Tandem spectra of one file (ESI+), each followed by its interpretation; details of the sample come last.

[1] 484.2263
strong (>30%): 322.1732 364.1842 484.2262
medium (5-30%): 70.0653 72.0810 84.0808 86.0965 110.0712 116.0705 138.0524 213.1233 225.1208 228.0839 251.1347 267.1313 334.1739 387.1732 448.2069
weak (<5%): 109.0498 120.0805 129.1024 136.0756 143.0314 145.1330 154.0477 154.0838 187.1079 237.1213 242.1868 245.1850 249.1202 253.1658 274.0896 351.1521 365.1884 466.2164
C20H35N3NaO9+; most likely C20H35N3O9 as [M+Na]+. No structure assigned. (p = 0.83). RT = 1.4 min.
Peak formulas, by exact mass: m/z 70.0653 C4H8N+; m/z 72.0810 C4H10N+; m/z 84.0808 C5H10N+; m/z 86.0965 C5H12N+; m/z 109.0498 C3H9O4+; m/z 110.0712 C5H8N3+; m/z 116.0705 C5H10NO2+; m/z 120.0805 C8H10N+; m/z 129.1024 C6H13N2O+; m/z 136.0756 C8H10NO+; m/z 138.0524 C5H9NNaO2+; m/z 143.0314 C4H8NaO4+; m/z 145.1330 C7H17N2O+; m/z 154.0477 C5H9NNaO3+; m/z 154.0838 C6H13NNaO2+; m/z 187.1079 C8H15N2O3+; m/z 213.1233 C10H17N2O3+; m/z 225.1208 C9H18N2NaO3+; m/z 228.0839 C8H15NNaO5+; m/z 237.1213 C10H18N2NaO3+; m/z 245.1850 C12H25N2O3+; m/z 249.1202 C11H18N2NaO3+; m/z 267.1313 C11H20N2NaO4+; m/z 274.0896 C9H17NNaO7+; m/z 322.1732 C14H25N3NaO4+; m/z 334.1739 C15H25N3NaO4+; m/z 351.1521 C15H24N2NaO6+; m/z 364.1842 C16H27N3NaO5+; m/z 387.1732 C15H28N2NaO8+ (loss of C5H7NO); m/z 466.2164 C20H33N3NaO8+ (loss of H2O); m/z 484.2262 precursor
Ranked candidates for C20H35N3O9 [M+Na]+: CC(C)CC(NC(=O)C(C)NCC(=O)C(O)C(O)C(O)CO)C(=O)N1CCCC1C(=O)O (in silico): 0.11; other: 0.89

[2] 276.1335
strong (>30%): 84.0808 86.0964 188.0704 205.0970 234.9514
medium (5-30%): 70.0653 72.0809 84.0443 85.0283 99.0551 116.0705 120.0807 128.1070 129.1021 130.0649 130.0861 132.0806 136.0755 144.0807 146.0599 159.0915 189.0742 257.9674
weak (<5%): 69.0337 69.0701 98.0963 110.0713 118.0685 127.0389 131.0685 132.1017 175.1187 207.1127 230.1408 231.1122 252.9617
Likely Alanyl-tryptophan, CC(N)C(=O)NC(Cc1c[nH]c2ccccc12)C(=O)O or a close isomer (C14H17N3O3, [M+H]+). Likely class: Carboxylic acids and derivatives. (p = 0.71). RT = 1.4 min.
Peak formulas, by exact mass: m/z 70.0653 C4H8N+; m/z 72.0809 C4H10N+; m/z 84.0443 C4H6NO+; m/z 84.0808 C5H10N+; m/z 85.0283 C4H5O2+; m/z 86.0964 C5H12N+; m/z 98.0963 C6H12N+; m/z 99.0551 C4H7N2O+; m/z 116.0705 C5H10NO2+; m/z 120.0807 C8H10N+; m/z 128.1070 C7H14NO+; m/z 129.1021 C6H13N2O+; m/z 130.0649 C9H8N+; m/z 130.0861 C6H12NO2+; m/z 132.0806 C9H10N+; m/z 132.1017 C6H14NO2+; m/z 136.0755 C8H10NO+; m/z 144.0807 C10H10N+; m/z 146.0599 C9H8NO+; m/z 159.0915 C10H11N2+; m/z 188.0704 C11H10NO2+ (loss of C3H8N2O); m/z 205.0970 C11H13N2O2+ (loss of C3H5NO); m/z 231.1122 C13H15N2O2+ (loss of CH3NO)
Ranked candidates for C14H17N3O3 [M+H]+: Alanyl-tryptophan, CC(N)C(=O)NC(Cc1c[nH]c2ccccc12)C(=O)O: 0.71; other: 0.29

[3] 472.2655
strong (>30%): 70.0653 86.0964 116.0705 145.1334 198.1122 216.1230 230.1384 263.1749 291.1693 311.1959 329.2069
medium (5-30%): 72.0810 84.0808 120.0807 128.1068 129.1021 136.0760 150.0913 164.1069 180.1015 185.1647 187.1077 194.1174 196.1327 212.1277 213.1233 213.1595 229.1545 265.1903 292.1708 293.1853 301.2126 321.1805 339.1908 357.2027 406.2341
Small ions: 164.1069 C10H14NO+, 150.0913 C9H12NO+, 145.1334 C7H17N2O+, 136.0760 C8H10NO+, 129.1021 C6H13N2O+, 128.1068 C7H14NO+, 120.0807 C8H10N+, 116.0705 C5H10NO2+, 86.0964 C5H12N+, 84.0808 C5H10N+, 72.0810 C4H10N+, 70.0653 C4H8N+. Commonly read as 86.0964 (leucine or isoleucine immonium), 84.0808 (lysine or pipecolate immonium), 70.0653 (proline immonium), though other structures fit. Candidate ion formulas, none certain: C22H38N3O8+, score 0.11. RT = 1.4 min

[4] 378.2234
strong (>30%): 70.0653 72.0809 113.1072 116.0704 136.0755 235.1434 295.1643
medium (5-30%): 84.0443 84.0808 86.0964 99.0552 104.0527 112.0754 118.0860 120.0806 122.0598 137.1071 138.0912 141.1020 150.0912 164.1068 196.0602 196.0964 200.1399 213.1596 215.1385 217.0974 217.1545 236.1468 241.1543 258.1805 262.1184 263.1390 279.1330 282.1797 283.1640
Best ion formula, uncertain: C16H32N3O7+. Another ion of the same compound would help confirm this. (p = 0.62). RT = 1.5 min.
Peak formulas, by exact mass: m/z 70.0653 C4H8N+; m/z 72.0809 C4H10N+; m/z 84.0443 C4H6NO+; m/z 84.0808 C5H10N+; m/z 86.0964 C5H12N+; m/z 99.0552 C4H7N2O+; m/z 112.0754 C6H10NO+; m/z 113.1072 C6H13N2+; m/z 116.0704 C5H10NO2+; m/z 118.0860 C5H12NO2+; m/z 120.0806 C8H10N+; m/z 122.0598 C7H8NO+; m/z 136.0755 C8H10NO+; m/z 137.1071 C8H13N2+; m/z 138.0912 C8H12NO+; m/z 141.1020 C7H13N2O+; m/z 150.0912 C9H12NO+; m/z 164.1068 C10H14NO+; m/z 196.0602 C9H10NO4+; m/z 196.0964 C10H14NO3+; m/z 200.1399 C9H18N3O2+; m/z 213.1596 C11H21N2O2+; m/z 215.1385 C10H19N2O3+; m/z 217.1545 C10H21N2O3+; m/z 235.1434 C13H19N2O2+; m/z 241.1543 C12H21N2O3+; m/z 258.1805 C12H24N3O3+; m/z 262.1184 C13H16N3O3+; m/z 263.1390 C14H19N2O3+; m/z 279.1330 C14H19N2O4+ (loss of C2H13NO3); m/z 282.1797 C14H24N3O3+ (loss of C2H8O4); m/z 283.1640 C14H23N2O4+ (loss of C2H9NO3); m/z 295.1643 C15H23N2O4+ (loss of CH9NO3)

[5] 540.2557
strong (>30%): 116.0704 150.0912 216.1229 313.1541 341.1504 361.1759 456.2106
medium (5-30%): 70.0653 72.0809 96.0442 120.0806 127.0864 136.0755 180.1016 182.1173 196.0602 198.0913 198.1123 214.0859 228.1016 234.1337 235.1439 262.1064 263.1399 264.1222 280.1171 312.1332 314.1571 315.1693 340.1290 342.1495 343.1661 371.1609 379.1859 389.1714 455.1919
C25H38N3O10+; most likely C25H37N3O10 as [M+H]+. No structure assigned. Likely class: Carboxylic acids and derivatives. (p = 0.88). RT = 1.3 min.
Peak formulas, by exact mass: m/z 70.0653 C4H8N+; m/z 72.0809 C4H10N+; m/z 96.0442 C5H6NO+; m/z 116.0704 C5H10NO2+; m/z 120.0806 C8H10N+; m/z 127.0864 C6H11N2O+; m/z 136.0755 C8H10NO+; m/z 150.0912 C9H12NO+; m/z 180.1016 C10H14NO2+; m/z 182.1173 C10H16NO2+; m/z 196.0602 C9H10NO4+; m/z 198.0913 C13H12NO+; m/z 198.1123 C10H16NO3+; m/z 214.0859 C13H12NO2+; m/z 216.1229 C10H18NO4+; m/z 228.1016 C14H14NO2+; m/z 234.1337 C10H20NO5+; m/z 235.1439 C13H19N2O2+; m/z 262.1064 C14H16NO4+; m/z 263.1399 C14H19N2O3+; m/z 264.1222 C14H18NO4+; m/z 280.1171 C14H18NO5+; m/z 313.1541 C18H21N2O3+; m/z 315.1693 C18H23N2O3+; m/z 342.1495 C11H24N3O9+; m/z 343.1661 C19H23N2O4+; m/z 361.1759 C19H25N2O5+; m/z 379.1859 C19H27N2O6+; m/z 389.1714 C20H25N2O6+; m/z 455.1919 C22H31O10+ (loss of C3H7N3); m/z 456.2106 C24H30N3O6+ (loss of CH8O4)
Ranked candidates for C25H37N3O10 [M+H]+: CC(C)C(NCC(=O)C(O)C(O)C(O)CO)C(=O)NC(Cc1ccc(O)cc1)C(=O)N1CCCC1C(=O)O (in silico): 0.11; CC(C)C(NC(=O)C(Cc1ccc(O)cc1)NCC(=O)C(O)C(O)C(O)CO)C(=O)N1CCCC1C(=O)O (in silico): 0.06; other: 0.83

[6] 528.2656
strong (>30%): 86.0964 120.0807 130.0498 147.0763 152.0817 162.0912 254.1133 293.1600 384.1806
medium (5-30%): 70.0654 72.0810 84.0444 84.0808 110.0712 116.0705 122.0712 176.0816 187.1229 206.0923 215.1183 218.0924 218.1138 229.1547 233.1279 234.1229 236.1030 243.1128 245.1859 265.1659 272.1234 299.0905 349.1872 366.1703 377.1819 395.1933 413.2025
C23H38N5O9+; most likely C23H37N5O9 as [M+H]+. No structure assigned. This scan alone may not settle the call. (p = 0.72). RT = 1.5 min.
Peak formulas, by exact mass: m/z 70.0654 C4H8N+; m/z 72.0810 C4H10N+; m/z 84.0444 C4H6NO+; m/z 84.0808 C5H10N+; m/z 86.0964 C5H12N+; m/z 110.0712 C5H8N3+; m/z 116.0705 C5H10NO2+; m/z 120.0807 C8H10N+; m/z 122.0712 C6H8N3+; m/z 130.0498 C5H8NO3+; m/z 147.0763 C5H11N2O3+; m/z 152.0817 C7H10N3O+; m/z 162.0912 C10H12NO+; m/z 176.0816 C9H10N3O+; m/z 187.1229 C12H15N2+; m/z 206.0923 C10H12N3O2+; m/z 215.1183 C13H15N2O+; m/z 218.0924 C11H12N3O2+; m/z 218.1138 C8H16N3O4+; m/z 229.1547 C11H21N2O3+; m/z 233.1279 C13H17N2O2+; m/z 234.1229 C12H16N3O2+; m/z 236.1030 C11H14N3O3+; m/z 243.1128 C14H15N2O2+; m/z 245.1859 C12H25N2O3+; m/z 254.1133 C11H16N3O4+; m/z 265.1659 C13H21N4O2+; m/z 272.1234 C11H18N3O5+; m/z 349.1872 C17H25N4O4+; m/z 395.1933 C18H27N4O6+; m/z 413.2025 C18H29N4O7+

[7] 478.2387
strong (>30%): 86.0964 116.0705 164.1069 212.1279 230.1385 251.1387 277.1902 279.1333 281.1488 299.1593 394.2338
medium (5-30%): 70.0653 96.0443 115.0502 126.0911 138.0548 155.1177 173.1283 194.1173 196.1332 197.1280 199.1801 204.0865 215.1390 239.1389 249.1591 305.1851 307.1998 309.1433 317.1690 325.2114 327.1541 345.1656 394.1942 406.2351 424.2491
C20H36N3O10+; most likely C20H35N3O10 as [M+H]+. No structure assigned. (p = 0.79). RT = 1.2 min.
Peak formulas, by exact mass: m/z 70.0653 C4H8N+; m/z 86.0964 C5H12N+; m/z 96.0443 C5H6NO+; m/z 115.0502 C4H7N2O2+; m/z 116.0705 C5H10NO2+; m/z 126.0911 C7H12NO+; m/z 138.0548 C7H8NO2+; m/z 155.1177 C8H15N2O+; m/z 164.1069 C10H14NO+; m/z 173.1283 C8H17N2O2+; m/z 194.1173 C11H16NO2+; m/z 196.1332 C11H18NO2+; m/z 197.1280 C10H17N2O2+; m/z 199.1801 C11H23N2O+; m/z 204.0865 C8H14NO5+; m/z 212.1279 C11H18NO3+; m/z 215.1390 C10H19N2O3+; m/z 230.1385 C11H20NO4+; m/z 239.1389 C12H19N2O3+; m/z 249.1591 C14H21N2O2+; m/z 251.1387 C13H19N2O3+; m/z 277.1902 C16H25N2O2+; m/z 281.1488 C14H21N2O4+; m/z 299.1593 C14H23N2O5+; m/z 305.1851 C17H25N2O3+; m/z 307.1998 C17H27N2O3+; m/z 317.1690 C14H25N2O6+; m/z 325.2114 C17H29N2O4+; m/z 327.1541 C15H23N2O6+; m/z 345.1656 C15H25N2O7+
Ranked candidates for C20H35N3O10 [M+H]+: CC(C)CC(NC(=O)C(CO)NCC(=O)C(O)C(O)C(O)CO)C(=O)N1CCCC1C(=O)O (in silico): 0.07; CCC(C)C(NC(=O)C(CO)NCC(=O)C(O)C(O)C(O)CO)C(=O)N1CCCC1C(=O)O (in silico): 0.03; other: 0.90

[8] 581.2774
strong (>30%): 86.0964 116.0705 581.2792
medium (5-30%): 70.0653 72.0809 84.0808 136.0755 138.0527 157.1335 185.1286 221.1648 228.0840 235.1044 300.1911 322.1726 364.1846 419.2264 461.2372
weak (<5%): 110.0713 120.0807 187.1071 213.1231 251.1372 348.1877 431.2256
C25H42N4NaO10+; most likely C25H42N4O10 as [M+Na]+. No structure assigned. (p = 0.74). RT = 1.3 min.
Peak formulas, by exact mass: m/z 70.0653 C4H8N+; m/z 72.0809 C4H10N+; m/z 84.0808 C5H10N+; m/z 86.0964 C5H12N+; m/z 110.0713 C5H8N3+; m/z 116.0705 C5H10NO2+; m/z 120.0807 C8H10N+; m/z 136.0755 C8H10NO+; m/z 138.0527 C5H9NNaO2+; m/z 157.1335 C8H17N2O+; m/z 185.1286 C9H17N2O2+; m/z 187.1071 C8H15N2O3+; m/z 213.1231 C10H17N2O3+; m/z 221.1648 C13H21N2O+; m/z 228.0840 C8H15NNaO5+; m/z 251.1372 C11H20N2NaO3+; m/z 300.1911 C14H26N3O4+; m/z 322.1726 C14H25N3NaO4+; m/z 348.1877 C16H27N3NaO4+; m/z 419.2264 C19H32N4NaO5+; m/z 581.2792 precursor

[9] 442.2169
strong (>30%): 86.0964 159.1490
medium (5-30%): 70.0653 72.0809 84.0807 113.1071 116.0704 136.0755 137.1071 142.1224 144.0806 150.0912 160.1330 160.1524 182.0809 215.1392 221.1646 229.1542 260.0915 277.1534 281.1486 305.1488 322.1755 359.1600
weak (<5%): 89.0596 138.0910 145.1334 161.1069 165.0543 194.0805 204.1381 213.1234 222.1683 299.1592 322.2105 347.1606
Small ions: 160.1330 C8H18NO2+, 159.1490 C8H19N2O+, 150.0912 C9H12NO+, 144.0806 C10H10N+, 142.1224 C8H16NO+, 137.1071 C8H13N2+, 116.0704 C5H10NO2+, 113.1071 C6H13N2+, 86.0964 C5H12N+, 84.0807 C5H10N+, 72.0809 C4H10N+, 70.0653 C4H8N+. Commonly read as 86.0964 (leucine or isoleucine immonium), 70.0653 (proline immonium), though other structures fit. Candidate ion formulas, none certain: C20H32N3O8+, score 0.25. RT = 1.3 min

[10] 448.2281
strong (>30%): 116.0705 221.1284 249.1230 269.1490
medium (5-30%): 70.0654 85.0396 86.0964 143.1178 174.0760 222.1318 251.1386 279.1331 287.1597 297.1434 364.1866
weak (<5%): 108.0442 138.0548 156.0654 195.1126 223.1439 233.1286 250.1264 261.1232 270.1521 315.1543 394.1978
C19H34N3O9+; most likely C19H33N3O9 as [M+H]+. No structure assigned. (p = 0.80). RT = 1.4 min.
Peak formulas, by exact mass: m/z 70.0654 C4H8N+; m/z 85.0396 C3H5N2O+; m/z 86.0964 C5H12N+; m/z 108.0442 C6H6NO+; m/z 116.0705 C5H10NO2+; m/z 143.1178 C7H15N2O+; m/z 174.0760 C7H12NO4+; m/z 221.1284 C12H17N2O2+; m/z 251.1386 C13H19N2O3+; m/z 269.1490 C13H21N2O4+; m/z 287.1597 C13H23N2O5+; m/z 297.1434 C14H21N2O5+; m/z 364.1866 C18H26N3O5+ (loss of CH8O4); m/z 394.1978 C19H28N3O6+ (loss of 3 H2O)
Ranked candidates for C19H33N3O9 [M+H]+: CC(C)CC(NC(=O)CNCC(=O)C(O)C(O)C(O)CO)C(=O)N1CCCC1C(=O)O (in silico): 0.12; CCC(C)C(NC(=O)CNCC(=O)C(O)C(O)C(O)CO)C(=O)N1CCCC1C(=O)O (in silico): 0.05; other: 0.83

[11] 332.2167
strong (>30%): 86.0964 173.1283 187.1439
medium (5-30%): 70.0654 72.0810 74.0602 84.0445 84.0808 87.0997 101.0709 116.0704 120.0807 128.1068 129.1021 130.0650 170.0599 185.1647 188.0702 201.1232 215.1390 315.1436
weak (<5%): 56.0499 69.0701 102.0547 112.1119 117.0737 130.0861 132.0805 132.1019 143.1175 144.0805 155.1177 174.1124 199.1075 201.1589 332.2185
C15H30N3O5+; most likely C15H29N3O5 as [M+H]+. No structure assigned. (p = 0.95). RT = 1.2 min.
Peak formulas, by exact mass: m/z 56.0499 C3H6N+; m/z 70.0654 C4H8N+; m/z 72.0810 C4H10N+; m/z 74.0602 C3H8NO+; m/z 84.0445 C4H6NO+; m/z 84.0808 C5H10N+; m/z 86.0964 C5H12N+; m/z 101.0709 C4H9N2O+; m/z 112.1119 C7H14N+; m/z 116.0704 C5H10NO2+; m/z 120.0807 C8H10N+; m/z 128.1068 C7H14NO+; m/z 129.1021 C6H13N2O+; m/z 130.0650 C9H8N+; m/z 130.0861 C6H12NO2+; m/z 132.0805 C9H10N+; m/z 132.1019 C6H14NO2+; m/z 155.1177 C8H15N2O+; m/z 170.0599 C11H8NO+; m/z 173.1283 C8H17N2O2+; m/z 174.1124 C8H16NO3+; m/z 185.1647 C10H21N2O+; m/z 187.1439 C9H19N2O2+; m/z 201.1232 C9H17N2O3+; m/z 215.1390 C10H19N2O3+; m/z 332.2185 precursor
Ranked candidates for C15H29N3O5 [M+H]+: Thr-Val-Leu, CC(C)CC(NC(=O)C(NC(=O)C(N)C(C)O)C(C)C)C(=O)O: 0.20; Thr-Val-Ile, CCC(C)C(NC(=O)C(NC(=O)C(N)C(C)O)C(C)C)C(=O)O: 0.14; other: 0.66

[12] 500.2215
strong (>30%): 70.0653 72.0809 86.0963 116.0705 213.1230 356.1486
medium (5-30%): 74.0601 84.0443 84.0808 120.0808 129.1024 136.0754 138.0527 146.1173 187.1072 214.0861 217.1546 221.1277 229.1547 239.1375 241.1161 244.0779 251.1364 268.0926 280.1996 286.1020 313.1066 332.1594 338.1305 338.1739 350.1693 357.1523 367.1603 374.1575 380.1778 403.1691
Small ions: 129.1024 C6H13N2O+, 120.0808 C8H10N+, 116.0705 C5H10NO2+, 86.0963 C5H12N+, 84.0808 C5H10N+, 84.0443 C4H6NO+, 74.0601 C3H8NO+, 72.0809 C4H10N+, 70.0653 C4H8N+. Commonly read as 86.0963 (leucine or isoleucine immonium), 84.0808 (lysine or pipecolate immonium), 70.0653 (proline immonium), though other structures fit. RT = 1.4 min

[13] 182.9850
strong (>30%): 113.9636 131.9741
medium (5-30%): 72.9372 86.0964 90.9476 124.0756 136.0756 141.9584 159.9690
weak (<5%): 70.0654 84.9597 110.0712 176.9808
Reads as inorganic or metal-containing ion. (p = 0.80). RT = 1.4 min

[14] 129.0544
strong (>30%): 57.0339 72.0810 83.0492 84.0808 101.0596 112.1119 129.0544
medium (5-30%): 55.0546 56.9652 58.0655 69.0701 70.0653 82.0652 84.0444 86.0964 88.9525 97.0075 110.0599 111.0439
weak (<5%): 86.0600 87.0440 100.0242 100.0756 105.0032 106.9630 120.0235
Mass differences fit H2O to 111.0439, CO to 101.0596, CH2O2 to 83.0492, C2H2O3 to 55.0546. Small ions: 111.0439 C6H7O2+, 101.0596 C5H9O2+, 84.0444 C4H6NO+, 83.0492 C5H7O+, 69.0701 C5H9+, 57.0339 C3H5O+, 55.0546 C4H7+. RT = 1.2 min

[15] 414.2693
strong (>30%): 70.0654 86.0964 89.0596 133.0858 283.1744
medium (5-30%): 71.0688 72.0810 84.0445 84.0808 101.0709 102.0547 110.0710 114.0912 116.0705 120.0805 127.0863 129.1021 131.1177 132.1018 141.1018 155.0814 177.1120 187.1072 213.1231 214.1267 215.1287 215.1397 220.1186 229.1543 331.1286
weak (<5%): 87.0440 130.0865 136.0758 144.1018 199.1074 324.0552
Small ions: 155.0814 C7H11N2O2+, 133.0858 C6H13O3+, 132.1018 C6H14NO2+, 131.1177 C6H15N2O+, 129.1021 C6H13N2O+, 120.0805 C8H10N+, 116.0705 C5H10NO2+, 114.0912 C6H12NO+, 110.0710 C5H8N3+, 102.0547 C4H8NO2+, 101.0709 C4H9N2O+, 89.0596 C4H9O2+, 86.0964 C5H12N+, 84.0808 C5H10N+, 84.0445 C4H6NO+, 72.0810 C4H10N+, 70.0654 C4H8N+. Commonly read as 133.0858 (polyethylene glycol unit), 89.0596 (polyethylene glycol unit), 86.0964 (leucine or isoleucine immonium), though other structures fit. Candidate ion formulas, none certain: C18H40NO9+, score 0.44. RT = 1.4 min

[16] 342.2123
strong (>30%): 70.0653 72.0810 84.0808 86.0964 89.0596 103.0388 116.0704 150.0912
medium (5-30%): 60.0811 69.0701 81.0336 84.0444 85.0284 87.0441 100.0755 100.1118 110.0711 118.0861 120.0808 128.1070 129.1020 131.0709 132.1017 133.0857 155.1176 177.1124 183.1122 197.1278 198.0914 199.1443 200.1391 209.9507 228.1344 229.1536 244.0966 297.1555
Best ion formula, uncertain: C14H32NO8+. This scan alone may not settle the call. (p = 0.82). RT = 1.3 min.
Peak formulas, by exact mass: m/z 69.0701 C5H9+; m/z 81.0336 C5H5O+; m/z 85.0284 C4H5O2+; m/z 87.0441 C4H7O2+; m/z 89.0596 C4H9O2+; m/z 103.0388 C4H7O3+; m/z 131.0709 C6H11O3+; m/z 133.0857 C6H13O3+; m/z 150.0912 C9H12NO+; m/z 177.1124 C8H17O4+; m/z 297.1555 C12H25O8+ (loss of C2H7N)

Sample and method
Organism or sample type: Homo sapiens
Mass spectrometer: Q Exactive
Study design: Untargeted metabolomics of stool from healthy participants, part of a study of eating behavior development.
Method: C18 RP-UHPLC, Q Exactive, positive mode
Clinical group: healthy
Material: stool
Extract: ethanol-water (9:1)
Project: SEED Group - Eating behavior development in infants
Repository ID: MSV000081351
